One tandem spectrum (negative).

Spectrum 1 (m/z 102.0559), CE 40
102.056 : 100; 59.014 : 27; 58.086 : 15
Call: Ion C4H8NO2-, likely [M-H]- of C4H9NO2; structure open. Confidence 0.81. The spectrum may be mixed. tR 18.4 min.
Assigned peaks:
59.014 C2H3O2- (C2H5N lost)
102.056 C4H8NO2- (precursor)

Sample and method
Sample origin: Homo sapiens
Instrument: Thermo Q Exactive Plus Orbitrap
Preparation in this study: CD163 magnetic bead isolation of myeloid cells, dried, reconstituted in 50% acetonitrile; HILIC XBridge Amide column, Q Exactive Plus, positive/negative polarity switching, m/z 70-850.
This injection: clinical group: glioblastoma; material: tumor-infiltrating myeloid cells; chromatography: HILIC; Water''s Xbridge amide (100 x 3mm, 3.5 um); treatment: Tumor
Study: Title: Myeloid cell-derived creatine in the hypoxic niche promotes glioblastoma growth
Accession: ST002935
